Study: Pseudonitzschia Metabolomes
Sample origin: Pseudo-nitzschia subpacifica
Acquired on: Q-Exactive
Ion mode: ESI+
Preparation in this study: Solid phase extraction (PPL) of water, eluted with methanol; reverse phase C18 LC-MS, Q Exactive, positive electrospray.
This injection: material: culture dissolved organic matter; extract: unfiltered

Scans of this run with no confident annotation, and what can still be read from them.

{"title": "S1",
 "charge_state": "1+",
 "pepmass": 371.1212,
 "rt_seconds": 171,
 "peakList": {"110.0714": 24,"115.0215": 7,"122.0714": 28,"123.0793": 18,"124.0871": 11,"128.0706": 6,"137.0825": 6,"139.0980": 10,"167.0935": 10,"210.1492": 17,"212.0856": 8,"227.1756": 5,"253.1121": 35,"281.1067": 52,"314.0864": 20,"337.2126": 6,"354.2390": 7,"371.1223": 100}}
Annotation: Small ions: 139.0980 C6H11N4+, 137.0825 C6H9N4+, 128.0706 C6H10NO2+, 124.0871 C6H10N3+, 122.0714 C6H8N3+, 110.0714 C5H8N3+. Candidate ion formulas, none certain: C15H23N4O3S2+ (90% of fragment height).

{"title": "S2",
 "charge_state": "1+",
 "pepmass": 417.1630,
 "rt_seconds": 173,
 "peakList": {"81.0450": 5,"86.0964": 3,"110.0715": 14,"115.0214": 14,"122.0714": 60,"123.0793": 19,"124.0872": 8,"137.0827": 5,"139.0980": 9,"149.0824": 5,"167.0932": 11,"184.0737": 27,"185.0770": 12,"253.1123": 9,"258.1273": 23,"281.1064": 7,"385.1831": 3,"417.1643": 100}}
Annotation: Small ions: 167.0932 C7H11N4O+, 149.0824 C7H9N4+, 139.0980 C6H11N4+, 137.0827 C6H9N4+, 124.0872 C6H10N3+, 122.0714 C6H8N3+, 110.0715 C5H8N3+, 86.0964 C5H12N+, 81.0450 C4H5N2+. Candidate ion formulas, none certain: C17H29N4O4S2+ (92% of fragment height).

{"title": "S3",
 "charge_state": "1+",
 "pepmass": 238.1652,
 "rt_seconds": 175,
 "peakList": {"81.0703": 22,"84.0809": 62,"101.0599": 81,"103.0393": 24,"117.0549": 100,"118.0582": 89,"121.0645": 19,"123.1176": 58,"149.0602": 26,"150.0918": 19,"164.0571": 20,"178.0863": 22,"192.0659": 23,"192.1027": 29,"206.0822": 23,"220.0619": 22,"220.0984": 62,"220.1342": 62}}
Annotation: Unknown.

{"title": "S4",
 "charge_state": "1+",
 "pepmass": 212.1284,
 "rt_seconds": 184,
 "peakList": {"83.0857": 3,"84.0448": 2,"85.0287": [6, "C4H5O2+ (loss of C7H13NO)"],"102.0552": [7, "C4H8NO2+ (loss of C7H10O)"],"110.0603": 3,"124.0758": [8, "C7H10NO+ (loss of C4H8O2)"],"130.0501": [91, "C5H8NO3+ (loss of C6H10)"],"148.0766": 2,"152.0709": [9, "C8H10NO2+ (loss of C3H8O)"],"166.0498": 9,"166.0869": [8, "C9H12NO2+ (loss of C2H6O)"],"166.1230": 2,"180.0657": 9,"194.0270": 11,"194.0439": 3,"194.0809": 14,"194.1177": [7, "C11H16NO2+ (loss of H2O)"],"212.1284": [100, "precursor"]}}
Annotation: Likely formula C11H17NO3 ([M+H]+, ion C11H18NO3+). Confidence 0.82.

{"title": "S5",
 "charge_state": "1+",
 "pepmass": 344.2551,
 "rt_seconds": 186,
 "peakList": {"83.0858": [2, "C6H11+"],"86.0603": [13, "C4H8NO+"],"100.1122": [49, "C6H14N+"],"101.0599": [6, "C5H9O2+"],"117.1390": [3, "C6H17N2+"],"139.0870": 2,"150.0916": [10, "C9H12NO+ (loss of C8H22N2O3)"],"152.1072": [3, "C9H14NO+ (loss of C8H20N2O3)"],"178.0866": [20, "C10H12NO2+ (loss of C7H22N2O2)"],"185.1657": 1,"196.0971": 5,"209.1653": [18, "C12H21N2O+ (loss of C5H13NO3)"],"227.1761": [7, "C12H23N2O2+ (loss of C5H11NO2)"],"228.1235": [8, "C11H18NO4+ (loss of C6H16N2)"],"312.2281": [3, "C16H30N3O3+ (loss of CH4O)"],"326.1616": 1,"326.2439": [2, "C17H32N3O3+ (loss of H2O)"],"344.2552": [100, "precursor"]}}
Annotation: Likely formula C17H33N3O4 ([M+H]+, ion C17H34N3O4+). Confidence 0.88.

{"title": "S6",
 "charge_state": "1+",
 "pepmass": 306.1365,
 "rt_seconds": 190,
 "peakList": {"79.0545": [27, "C6H7+"],"81.0702": [47, "C6H9+"],"85.0651": [13, "C5H9O+"],"88.0395": [47, "C3H6NO2+"],"93.0700": [53, "C7H9+"],"99.0805": [32, "C6H11O+"],"105.0702": [11, "C8H9+"],"107.0856": [48, "C8H11+ (loss of C5H13NO5S)"],"121.1013": [100, "C9H13+ (loss of C4H11NO5S)"],"131.0858": [31, "C10H11+ (loss of C3H13NO5S)"],"139.1120": [14, "C9H15O+ (loss of C4H9NO4S)"],"149.0963": [66, "C10H13O+ (loss of C3H11NO4S)"],"167.1071": [34, "C10H15O2+ (loss of C3H9NO3S)"],"185.1181": [13, "C10H17O3+ (loss of C3H7NO2S)"],"199.0787": [9, "C10H15O2S+ (loss of C3H9NO3)"],"270.1155": [12, "C13H20NO3S+ (loss of 2 H2O)"],"288.1281": 12,"306.1385": [28, "precursor"]}}
Annotation: Likely formula C13H23NO5S ([M+H]+, ion C13H24NO5S+). Confidence 0.75.

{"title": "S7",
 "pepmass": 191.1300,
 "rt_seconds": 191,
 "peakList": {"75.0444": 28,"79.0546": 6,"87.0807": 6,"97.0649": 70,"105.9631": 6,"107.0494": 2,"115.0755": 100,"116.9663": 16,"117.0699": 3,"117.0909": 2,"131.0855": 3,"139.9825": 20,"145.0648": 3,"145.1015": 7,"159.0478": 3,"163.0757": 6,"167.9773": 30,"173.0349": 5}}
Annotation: Small ions: 145.1015 C11H13+, 87.0807 C5H11O+, 75.0444 C3H7O2+.

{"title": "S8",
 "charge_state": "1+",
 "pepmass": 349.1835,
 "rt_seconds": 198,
 "peakList": {"85.0651": [2, "C5H9O+"],"95.0493": [3, "C6H7O+"],"103.0392": [8, "C4H7O3+"],"109.0281": [2, "C6H5O2+"],"113.0599": [4, "C6H9O2+"],"115.0393": [3, "C5H7O3+"],"127.0390": [2, "C6H7O3+"],"131.0708": [3, "C6H11O3+"],"137.0598": [3, "C8H9O2+"],"187.0976": [11, "C9H15O4+ (loss of C5H15NaO4)"],"213.0913": 2,"257.1188": 3,"303.1282": 2,"305.1642": 3,"317.1134": 7,"331.0898": 4,"331.1297": 12,"349.1826": [100, "precursor"]}}
Annotation: Ion formula probably C14H30NaO8+. This ion alone may not settle the call. Confidence 0.89.

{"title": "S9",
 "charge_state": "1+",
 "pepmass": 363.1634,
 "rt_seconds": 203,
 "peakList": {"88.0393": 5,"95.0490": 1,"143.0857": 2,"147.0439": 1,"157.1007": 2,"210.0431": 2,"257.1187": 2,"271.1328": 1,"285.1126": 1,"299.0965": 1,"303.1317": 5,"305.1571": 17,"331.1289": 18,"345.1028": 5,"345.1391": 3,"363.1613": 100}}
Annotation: Reads as calcium adduct ion (CaC14H31N2O4S+). Confidence 0.69.

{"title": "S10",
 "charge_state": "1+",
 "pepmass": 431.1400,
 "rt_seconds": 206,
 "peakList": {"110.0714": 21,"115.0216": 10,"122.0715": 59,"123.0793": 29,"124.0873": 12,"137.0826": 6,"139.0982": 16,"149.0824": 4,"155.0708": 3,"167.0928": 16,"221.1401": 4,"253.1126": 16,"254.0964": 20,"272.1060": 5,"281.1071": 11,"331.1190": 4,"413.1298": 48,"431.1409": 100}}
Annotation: Losses from the precursor: H2O to 413.1298. Small ions: 167.0928 C7H11N4O+, 155.0708 C8H11O3+, 149.0824 C7H9N4+, 139.0982 C6H11N4+, 137.0826 C6H9N4+, 124.0873 C6H10N3+, 122.0715 C6H8N3+, 110.0714 C5H8N3+.

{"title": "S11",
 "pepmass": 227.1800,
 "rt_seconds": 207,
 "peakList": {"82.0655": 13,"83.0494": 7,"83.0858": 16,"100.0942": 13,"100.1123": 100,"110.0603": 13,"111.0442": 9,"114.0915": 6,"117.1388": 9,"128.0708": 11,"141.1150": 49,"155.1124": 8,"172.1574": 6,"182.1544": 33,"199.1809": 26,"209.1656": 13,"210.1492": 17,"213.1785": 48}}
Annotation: Small ions: 83.0858 C6H11+.

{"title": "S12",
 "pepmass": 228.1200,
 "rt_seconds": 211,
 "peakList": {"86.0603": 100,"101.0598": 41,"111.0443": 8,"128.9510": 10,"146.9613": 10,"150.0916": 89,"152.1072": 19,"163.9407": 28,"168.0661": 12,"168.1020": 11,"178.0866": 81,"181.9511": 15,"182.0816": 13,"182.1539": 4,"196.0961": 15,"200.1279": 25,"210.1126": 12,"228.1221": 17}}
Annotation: Small ions: 101.0598 C5H9O2+, 86.0603 C4H8NO+.

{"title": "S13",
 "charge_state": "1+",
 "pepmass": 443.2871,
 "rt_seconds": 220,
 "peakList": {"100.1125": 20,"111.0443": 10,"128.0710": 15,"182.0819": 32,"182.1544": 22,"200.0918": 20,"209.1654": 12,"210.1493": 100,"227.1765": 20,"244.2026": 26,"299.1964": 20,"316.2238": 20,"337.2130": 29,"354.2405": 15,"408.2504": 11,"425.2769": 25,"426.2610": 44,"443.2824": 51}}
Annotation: Losses from the precursor: NH3 to 426.2610, H2O to 425.2769, H2O + NH3 to 408.2504. Candidate ion formulas, none certain: C21H39N4O6+ (100% of fragment height); C24H40N2NaO4+ (89% of fragment height). If right, neutral C21H38N4O6, [M+H]+. If C21H39N4O6+: fragments: 426.2610 C21H36N3O6+, 425.2769 C21H37N4O5+, 408.2504 C21H34N3O5+, 337.2130 C18H29N2O4+, 316.2238 C15H30N3O4+, 299.1964 C15H27N2O4+, 244.2026 C12H26N3O2+, 227.1765 C12H23N2O2+, 210.1493 C12H20NO2+, 209.1654 C12H21N2O+, 200.0918 C9H14NO4+, 182.1544 C11H20NO+, 182.0819 C9H12NO3+, 128.0710 C6H10NO2+, 111.0443 C6H7O2+, 100.1125 C6H14N+.

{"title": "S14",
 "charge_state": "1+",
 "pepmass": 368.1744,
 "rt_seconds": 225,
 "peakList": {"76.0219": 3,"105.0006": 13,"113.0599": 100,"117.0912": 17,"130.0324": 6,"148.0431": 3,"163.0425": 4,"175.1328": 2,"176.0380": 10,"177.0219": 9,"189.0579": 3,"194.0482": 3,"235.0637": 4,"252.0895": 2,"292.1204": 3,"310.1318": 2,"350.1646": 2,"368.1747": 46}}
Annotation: Candidate ion formulas, none certain: C15H30NO7S+ (91% of fragment height). If right, neutral C15H29NO7S, [M+H]+. If C15H30NO7S+: fragments: 177.0219 C6H9O4S+, 176.0380 C6H10NO3S+, 130.0324 C5H8NOS+, 117.0912 C6H13O2+, 113.0599 C6H9O2+, 105.0006 C3H5O2S+.

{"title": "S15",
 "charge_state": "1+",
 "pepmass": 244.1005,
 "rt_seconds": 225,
 "peakList": {"79.0543": [5, "C6H7+ (loss of C5H11NO3S)"],"81.0339": [23, "C5H5O+ (loss of C6H13NO2S)"],"81.0698": [16, "C6H9+ (loss of C5H9NO3S)"],"88.0392": [6, "C3H6NO2+ (loss of C8H12OS)"],"93.0698": [7, "C7H9+ (loss of C4H9NO3S)"],"95.0491": [7, "C6H7O+ (loss of C5H11NO2S)"],"95.0857": [52, "C7H11+ (loss of C4H7NO3S)"],"96.0445": [39, "C5H6NO+ (loss of C6H12O2S)"],"100.1122": [6, "C6H14N+ (loss of C5H4O3S)"],"103.0542": [26, "C8H7+ (loss of C3H11NO3S)"],"107.0488": [17, "C7H7O+ (loss of C4H11NO2S)"],"123.0806": [100, "C8H11O+ (loss of C3H7NO2S)"],"131.0489": [25, "C9H7O+ (loss of C2H11NO2S)"],"167.0704": [22, "C9H11O3+ (loss of C2H7NS)"],"181.0853": [20, "C10H13O3+ (loss of CH5NS)"],"212.0917": 5,"226.1071": 13,"227.0920": 27}}
Annotation: Likely formula C11H17NO3S ([M+H]+, ion C11H18NO3S+). Confidence 0.85.

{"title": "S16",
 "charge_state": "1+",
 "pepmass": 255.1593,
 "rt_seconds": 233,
 "peakList": {"85.0286": [33, "C4H5O2+ (loss of C10H18O2)"],"97.0650": [44, "C6H9O+ (loss of C8H14O3)"],"109.1013": [59, "C8H13+ (loss of C6H10O4)"],"117.0700": [34, "C9H9+ (loss of C5H14O4)"],"119.0857": [12, "C9H11+ (loss of C5H12O4)"],"131.0857": [33, "C10H11+ (loss of C4H12O4)"],"135.1169": [16, "C10H15+ (loss of C4H8O4)"],"137.0963": [10, "C9H13O+ (loss of C5H10O3)"],"149.0964": [14, "C10H13O+ (loss of C4H10O3)"],"153.1276": [53, "C10H17O+ (loss of C4H6O3)"],"159.0807": [62, "C11H11O+ (loss of C3H12O3)"],"177.0912": [100, "C11H13O2+ (loss of C3H10O2)"],"187.0756": 32,"191.1068": [20, "C12H15O2+ (loss of C2H8O2)"],"205.0862": 26,"219.1021": 22,"237.1486": [15, "C14H21O3+ (loss of H2O)"],"255.1591": [83, "precursor"]}}
Annotation: Likely formula C14H22O4 ([M+H]+, ion C14H23O4+). Confidence 0.80.

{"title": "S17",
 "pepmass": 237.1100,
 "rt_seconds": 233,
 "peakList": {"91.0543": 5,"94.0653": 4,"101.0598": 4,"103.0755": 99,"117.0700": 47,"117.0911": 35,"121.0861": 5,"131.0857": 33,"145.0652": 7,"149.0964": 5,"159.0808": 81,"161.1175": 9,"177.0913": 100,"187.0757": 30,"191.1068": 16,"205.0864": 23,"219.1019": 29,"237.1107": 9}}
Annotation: Small ions: 161.1175 C8H17O3+, 121.0861 C5H13O3+, 117.0911 C6H13O2+, 103.0755 C5H11O2+. Candidate ion formulas, none certain: C11H18NaO4+ (73% of fragment height).

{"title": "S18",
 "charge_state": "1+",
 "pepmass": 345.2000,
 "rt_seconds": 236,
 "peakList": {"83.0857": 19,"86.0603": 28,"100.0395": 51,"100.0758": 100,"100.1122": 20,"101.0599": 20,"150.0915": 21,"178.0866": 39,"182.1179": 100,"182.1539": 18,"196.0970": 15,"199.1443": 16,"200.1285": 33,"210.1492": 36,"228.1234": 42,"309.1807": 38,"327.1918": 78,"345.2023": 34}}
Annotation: Small ions: 150.0915 C9H12NO+, 101.0599 C5H9O2+, 100.1122 C6H14N+, 100.0758 C5H10NO+, 100.0395 C4H6NO2+, 86.0603 C4H8NO+, 83.0857 C6H11+.

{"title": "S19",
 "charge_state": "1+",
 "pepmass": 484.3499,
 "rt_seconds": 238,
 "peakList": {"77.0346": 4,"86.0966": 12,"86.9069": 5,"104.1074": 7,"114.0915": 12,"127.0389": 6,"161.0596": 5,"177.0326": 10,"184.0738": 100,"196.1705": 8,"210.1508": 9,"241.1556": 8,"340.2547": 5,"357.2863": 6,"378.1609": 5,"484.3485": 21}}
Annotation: Small ions: 127.0389 C6H7O3+, 114.0915 C6H12NO+, 104.1074 C5H14NO+, 86.0966 C5H12N+.

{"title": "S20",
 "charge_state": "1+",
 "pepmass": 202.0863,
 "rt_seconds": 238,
 "peakList": {"86.0967": 3,"97.0656": 1,"109.0646": 2,"123.0240": 1,"124.0765": 2,"128.9512": 2,"135.0445": 2,"143.0733": 2,"144.0439": 2,"150.0623": 1,"160.0760": [100, "C10H10NO+ (loss of C2H2O)"],"166.0504": 7,"167.1068": 2,"170.0274": 3,"170.0607": [7, "C11H8NO+ (loss of CH4O)"],"184.0766": 3,"188.0380": 55,"202.0861": [44, "precursor"]}}
Annotation: Ion formula probably C12H12NO2+. Confidence 0.50.

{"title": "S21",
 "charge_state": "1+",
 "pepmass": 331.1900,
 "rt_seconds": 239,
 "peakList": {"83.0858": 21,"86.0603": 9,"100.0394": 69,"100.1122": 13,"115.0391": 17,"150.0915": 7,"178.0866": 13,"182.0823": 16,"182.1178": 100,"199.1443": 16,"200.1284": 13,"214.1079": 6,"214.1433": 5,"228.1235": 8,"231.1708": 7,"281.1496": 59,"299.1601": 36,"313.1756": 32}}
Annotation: Small ions: 150.0915 C9H12NO+, 115.0391 C5H7O3+, 100.1122 C6H14N+, 100.0394 C4H6NO2+, 86.0603 C4H8NO+, 83.0858 C6H11+.

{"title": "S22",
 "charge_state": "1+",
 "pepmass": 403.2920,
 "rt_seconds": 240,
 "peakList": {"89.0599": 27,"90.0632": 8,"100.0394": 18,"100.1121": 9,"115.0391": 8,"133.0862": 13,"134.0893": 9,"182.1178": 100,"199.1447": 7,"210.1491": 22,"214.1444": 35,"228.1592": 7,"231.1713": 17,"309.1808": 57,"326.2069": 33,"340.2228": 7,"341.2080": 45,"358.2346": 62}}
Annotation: Losses from the precursor: C2H7N to 358.2346. Small ions: 133.0862 C6H13O3+, 115.0391 C5H7O3+, 100.1121 C6H14N+, 100.0394 C4H6NO2+, 89.0599 C4H9O2+. Candidate ion formulas, none certain: C19H39N4O5+ (75% of fragment height).

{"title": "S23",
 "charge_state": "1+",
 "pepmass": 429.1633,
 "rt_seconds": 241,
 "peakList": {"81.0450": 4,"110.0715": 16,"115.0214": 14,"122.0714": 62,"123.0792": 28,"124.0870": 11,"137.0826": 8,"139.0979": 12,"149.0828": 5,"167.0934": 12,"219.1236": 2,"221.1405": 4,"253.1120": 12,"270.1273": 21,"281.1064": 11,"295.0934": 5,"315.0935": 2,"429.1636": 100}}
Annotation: Small ions: 167.0934 C7H11N4O+, 149.0828 C7H9N4+, 139.0979 C6H11N4+, 137.0826 C6H9N4+, 124.0870 C6H10N3+, 122.0714 C6H8N3+, 110.0715 C5H8N3+, 81.0450 C4H5N2+. Candidate ion formulas, none certain: C18H29N4O4S2+ (96% of fragment height).

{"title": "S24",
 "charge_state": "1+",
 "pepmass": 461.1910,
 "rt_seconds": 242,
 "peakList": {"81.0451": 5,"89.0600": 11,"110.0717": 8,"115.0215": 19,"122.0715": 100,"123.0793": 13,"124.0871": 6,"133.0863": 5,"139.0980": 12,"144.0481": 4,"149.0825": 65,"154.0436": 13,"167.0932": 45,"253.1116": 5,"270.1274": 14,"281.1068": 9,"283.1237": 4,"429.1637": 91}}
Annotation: Small ions: 167.0932 C7H11N4O+, 149.0825 C7H9N4+, 139.0980 C6H11N4+, 133.0863 C6H13O3+, 124.0871 C6H10N3+, 122.0715 C6H8N3+, 110.0717 C5H8N3+, 89.0600 C4H9O2+.

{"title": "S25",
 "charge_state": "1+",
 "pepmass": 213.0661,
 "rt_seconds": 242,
 "peakList": {"79.0545": 2,"88.0757": 2,"93.0701": 2,"107.0495": 2,"107.0857": 2,"109.0649": 2,"135.0806": 3,"139.0756": 3,"145.0429": 3,"149.0967": 2,"153.0549": 3,"153.0661": 20,"153.0914": 2,"181.0613": 26,"181.0839": 2,"185.0713": [78, "C11H9N2O+ (loss of CO)"],"195.1011": 2,"213.0662": [100, "precursor"]}}
Annotation: Likely formula C12H8N2O2 ([M+H]+, ion C12H9N2O2+). Confidence 0.80.
Structure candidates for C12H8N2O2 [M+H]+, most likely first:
- 2-Amino-3H-phenoxazin-3-one, Nc1cc2nc3ccccc3oc-2cc1=O, p=0.10
- something else, p=0.90
